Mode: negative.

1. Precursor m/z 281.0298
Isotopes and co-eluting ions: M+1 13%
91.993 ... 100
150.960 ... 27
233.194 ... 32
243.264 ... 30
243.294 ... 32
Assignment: Reads as inorganic or metal-containing ion. This scan alone may not settle the call. RT = 48 s Collision energy 53.

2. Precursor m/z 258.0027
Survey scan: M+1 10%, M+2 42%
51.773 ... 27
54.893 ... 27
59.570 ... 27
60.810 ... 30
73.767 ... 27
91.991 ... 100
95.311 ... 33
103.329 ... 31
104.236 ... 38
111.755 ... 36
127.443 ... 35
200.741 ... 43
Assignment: Best ion formula, uncertain: C7H13ClNO3S2-. This ion alone may not settle the call. Some main peaks are unassigned, so the spectrum may be mixed. RT = 88 s Collision energy 53.

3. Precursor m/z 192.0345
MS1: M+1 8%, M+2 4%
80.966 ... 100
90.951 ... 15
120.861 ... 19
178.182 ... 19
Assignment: Reads as inorganic or metal-containing ion. RT = 111 s Collision energy 53.

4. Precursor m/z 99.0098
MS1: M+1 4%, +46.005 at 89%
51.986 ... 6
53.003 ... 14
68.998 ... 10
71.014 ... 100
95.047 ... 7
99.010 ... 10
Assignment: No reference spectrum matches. Formula: undetermined. Mass differences fit CO to 71.014, CH2O to 68.998. Low-mass fragments fit 71.014 C3H3O2-. RT = 124 s Collision energy 53.

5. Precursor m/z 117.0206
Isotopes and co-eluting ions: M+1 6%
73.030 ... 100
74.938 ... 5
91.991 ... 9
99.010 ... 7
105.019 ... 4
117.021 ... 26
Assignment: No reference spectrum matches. Formula: undetermined. Mass differences fit CO2 to 73.030. Low-mass fragments fit 73.030 C3H5O2-. RT = 179 s Collision energy 53.

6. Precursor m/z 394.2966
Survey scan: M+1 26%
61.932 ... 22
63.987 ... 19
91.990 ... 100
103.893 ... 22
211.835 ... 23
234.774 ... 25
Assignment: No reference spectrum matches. Candidate ion formulas, none certain: C23H40NO4- (score 0.15, explains 30%). RT = 192 s Collision energy 53.

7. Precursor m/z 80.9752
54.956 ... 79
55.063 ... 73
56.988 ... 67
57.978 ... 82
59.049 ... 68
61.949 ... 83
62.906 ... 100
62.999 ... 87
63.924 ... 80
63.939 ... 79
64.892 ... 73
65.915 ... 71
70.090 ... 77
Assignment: Reads as inorganic or metal-containing ion. RT = 258 s Collision energy 53.

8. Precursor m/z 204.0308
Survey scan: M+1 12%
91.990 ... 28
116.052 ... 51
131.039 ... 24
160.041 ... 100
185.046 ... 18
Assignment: Ion C10H6NO4-, likely [M-H]- of C10H7NO4; structure open. This scan alone may not settle the call. RT = 477 s Collision energy 53.
Assigned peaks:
  m/z 160.041 C9H6NO2- (CO2 lost)
  m/z 131.039 C8H5NO-•

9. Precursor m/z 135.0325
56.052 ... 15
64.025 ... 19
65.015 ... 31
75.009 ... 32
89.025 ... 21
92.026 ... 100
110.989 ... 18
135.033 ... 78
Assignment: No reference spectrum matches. Formula: undetermined. Mass differences fit HNCO to 92.026. The spectrum may be mixed. RT = 574 s Collision energy 53.

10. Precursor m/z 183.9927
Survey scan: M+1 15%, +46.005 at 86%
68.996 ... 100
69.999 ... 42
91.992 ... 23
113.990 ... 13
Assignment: [M-H]- of C3H2F6O2, probably 1,1,1,3,3,3-hexafluoropropane-2,2-diol, OC(O)(C(F)(F)F)C(F)(F)F. The selected precursor is its M+1 isotope peak. RT = 632 s Collision energy 53.

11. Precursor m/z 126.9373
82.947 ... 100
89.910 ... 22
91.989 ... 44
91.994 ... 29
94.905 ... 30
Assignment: Reads as inorganic or metal-containing ion. RT = 691 s Collision energy 53.

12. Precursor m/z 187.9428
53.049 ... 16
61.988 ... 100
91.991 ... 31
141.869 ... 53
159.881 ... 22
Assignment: Reads as inorganic or metal-containing ion. This scan alone may not settle the call. The spectrum may be mixed. RT = 911 s Collision energy 53.

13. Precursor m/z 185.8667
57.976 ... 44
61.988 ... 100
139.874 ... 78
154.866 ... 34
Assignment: Reads as inorganic or metal-containing ion. RT = 1046 s Collision energy 53.

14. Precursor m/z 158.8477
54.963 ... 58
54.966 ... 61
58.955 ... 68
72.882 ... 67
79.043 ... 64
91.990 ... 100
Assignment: Reads as inorganic or metal-containing ion. RT = 1088 s Collision energy 53.

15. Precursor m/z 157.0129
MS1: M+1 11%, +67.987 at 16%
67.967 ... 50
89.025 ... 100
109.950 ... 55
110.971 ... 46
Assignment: Reads as inorganic or metal-containing ion. RT = 1126 s Collision energy 53.

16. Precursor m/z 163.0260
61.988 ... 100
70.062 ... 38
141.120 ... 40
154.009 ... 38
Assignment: Best ion formula, uncertain: C6H3N4O2-. The spectrum may be mixed. RT = 1178 s Collision energy 53.

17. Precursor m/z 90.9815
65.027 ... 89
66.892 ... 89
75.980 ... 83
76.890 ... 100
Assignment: Reads as inorganic or metal-containing ion. The spectrum may be mixed. RT = 1306 s Collision energy 53.

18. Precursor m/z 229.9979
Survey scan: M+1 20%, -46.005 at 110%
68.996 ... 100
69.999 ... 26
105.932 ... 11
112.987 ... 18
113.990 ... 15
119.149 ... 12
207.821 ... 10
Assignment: Best ion formula, uncertain: C4H3F6O4-. The selected precursor is its M+1 isotope peak. RT = 1495 s Collision energy 53.

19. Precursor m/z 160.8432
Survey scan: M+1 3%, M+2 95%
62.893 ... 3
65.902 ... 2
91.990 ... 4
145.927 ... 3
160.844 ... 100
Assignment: Reads as inorganic or metal-containing ion. RT = 1553 s Collision energy 53.

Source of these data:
Acquired on: Thermo Q Exactive Orbitrap
Sample: run type: pooled QC; treatment group: Quality Control; sample source: Quality Control; chromatography: HILIC; Merck SeQuant ZIC-HILIC (150 x 2.1 mm, 5 µm); material: Duodenum
Data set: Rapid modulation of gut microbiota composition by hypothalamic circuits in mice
